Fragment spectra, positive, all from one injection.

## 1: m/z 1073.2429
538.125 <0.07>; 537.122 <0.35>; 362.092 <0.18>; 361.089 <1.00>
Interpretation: Ion C48H49O28+, likely [2M+H]+ of C24H24O14; structure open. Another ion of the same compound would help confirm this. Eluted at 3.7 min.
Annotated peaks: m/z 361.089 C18H17O8+

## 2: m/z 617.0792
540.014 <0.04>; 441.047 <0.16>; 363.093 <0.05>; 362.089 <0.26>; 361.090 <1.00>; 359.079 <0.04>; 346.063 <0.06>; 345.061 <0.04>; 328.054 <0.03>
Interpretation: Precursor loses C6H8O6 to 441.047. Formula candidates: C24H25O17S+ (score 0.21, explains 94%). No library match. Eluted at 3.5 min.

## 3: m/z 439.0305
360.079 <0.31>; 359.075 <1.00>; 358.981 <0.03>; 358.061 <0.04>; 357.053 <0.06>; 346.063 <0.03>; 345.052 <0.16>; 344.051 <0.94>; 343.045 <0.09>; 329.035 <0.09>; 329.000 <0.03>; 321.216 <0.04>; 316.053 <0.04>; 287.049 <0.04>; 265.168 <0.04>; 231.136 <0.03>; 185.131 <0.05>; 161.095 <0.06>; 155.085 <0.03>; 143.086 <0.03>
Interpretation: Tentative composition C18H15O11S+. Eluted at 4.5 min.
Annotated peaks: m/z 359.075 C18H15O8+ (SO3 lost)

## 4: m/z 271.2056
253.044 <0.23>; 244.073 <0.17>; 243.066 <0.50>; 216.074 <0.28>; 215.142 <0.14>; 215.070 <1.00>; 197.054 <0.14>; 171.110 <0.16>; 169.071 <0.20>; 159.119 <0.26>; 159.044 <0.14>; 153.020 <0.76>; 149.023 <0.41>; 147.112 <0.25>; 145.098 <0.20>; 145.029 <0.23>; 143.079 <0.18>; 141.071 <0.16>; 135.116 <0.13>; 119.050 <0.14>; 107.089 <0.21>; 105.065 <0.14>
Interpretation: Precursor loses C4H8 to 215.142. Formula: undetermined. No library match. Eluted at 4.2 min.

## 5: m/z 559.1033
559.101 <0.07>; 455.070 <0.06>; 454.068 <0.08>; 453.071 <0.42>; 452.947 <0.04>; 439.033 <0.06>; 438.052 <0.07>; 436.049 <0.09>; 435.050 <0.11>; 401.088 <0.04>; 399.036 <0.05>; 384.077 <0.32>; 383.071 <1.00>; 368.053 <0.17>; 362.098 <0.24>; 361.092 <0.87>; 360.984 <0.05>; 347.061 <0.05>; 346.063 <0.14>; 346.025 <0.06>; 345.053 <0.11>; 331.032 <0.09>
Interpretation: Ion C24H24NaO14+, likely [M+Na]+ of C24H24O14; structure open. Eluted at 3.7 min.
Annotated peaks: m/z 331.032 C12H11O11+ | m/z 383.071 C18H16NaO8+ (C6H8O6 lost) | m/z 399.036 C19H11O10+ (C5H13NaO4 lost) | m/z 439.033 C21H11O11+ (C3H13NaO3 lost) | m/z 559.101 precursor

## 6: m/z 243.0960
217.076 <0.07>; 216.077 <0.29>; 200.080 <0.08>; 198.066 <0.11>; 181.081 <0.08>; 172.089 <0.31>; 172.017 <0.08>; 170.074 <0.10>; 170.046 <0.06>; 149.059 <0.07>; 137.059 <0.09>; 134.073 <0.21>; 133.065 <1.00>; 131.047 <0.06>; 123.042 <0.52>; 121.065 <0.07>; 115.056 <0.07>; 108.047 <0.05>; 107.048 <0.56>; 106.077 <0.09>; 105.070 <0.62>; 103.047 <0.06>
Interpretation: Formula candidates: C10H15N2O5+ (score 0.31, explains 67%). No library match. Eluted at 3.4 min.

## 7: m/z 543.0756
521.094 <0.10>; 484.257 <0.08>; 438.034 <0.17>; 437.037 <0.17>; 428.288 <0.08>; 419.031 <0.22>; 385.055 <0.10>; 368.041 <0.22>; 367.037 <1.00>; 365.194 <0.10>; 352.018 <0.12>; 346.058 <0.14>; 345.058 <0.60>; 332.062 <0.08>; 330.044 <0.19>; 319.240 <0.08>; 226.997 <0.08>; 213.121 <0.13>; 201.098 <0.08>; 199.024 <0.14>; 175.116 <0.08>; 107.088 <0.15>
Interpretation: [M+Na]+ of C23H20O14; a weak lead is COc1c(-c2ccc(OC3OC(C(=O)O)C(O)C(O)C3O)c(O)c2)oc2cc3c(c(O)c2c1=O)OCO3 or something close to it. Another ion of the same compound would help confirm this. Eluted at 4.0 min.
Annotated peaks: m/z 199.024 C8H7O6+ | m/z 367.037 C17H12NaO8+ (C6H8O6 lost) | m/z 419.031 C20H12NaO9+ (C3H8O5 lost)

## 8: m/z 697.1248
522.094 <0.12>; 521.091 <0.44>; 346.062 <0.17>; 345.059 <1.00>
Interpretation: Precursor loses C6H8O6 to 521.091. Formula candidates: C29H29O20+ (score 0.30, explains 100%). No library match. Eluted at 3.5 min.

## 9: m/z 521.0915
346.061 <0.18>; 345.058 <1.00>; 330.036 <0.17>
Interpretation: [M+H]+ of C23H20O14; a weak lead is COc1c(-c2ccc(OC3OC(C(=O)O)C(O)C(O)C3O)c(O)c2)oc2cc3c(c(O)c2c1=O)OCO3 or something close to it. Eluted at 3.9 min.
Candidates for C23H20O14 [M+H]+, with the chance of each: COc1c(-c2ccc(OC3OC(C(=O)O)C(O)C(O)C3O)c(O)c2)oc2cc3c(c(O)c2c1=O)OCO3 (0.24) | not listed (0.76)
Annotated peaks: m/z 345.058 C17H13O8+ (C6H8O6 lost)

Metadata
Source given for the study: animalia
Acquired on: maXis
Preparation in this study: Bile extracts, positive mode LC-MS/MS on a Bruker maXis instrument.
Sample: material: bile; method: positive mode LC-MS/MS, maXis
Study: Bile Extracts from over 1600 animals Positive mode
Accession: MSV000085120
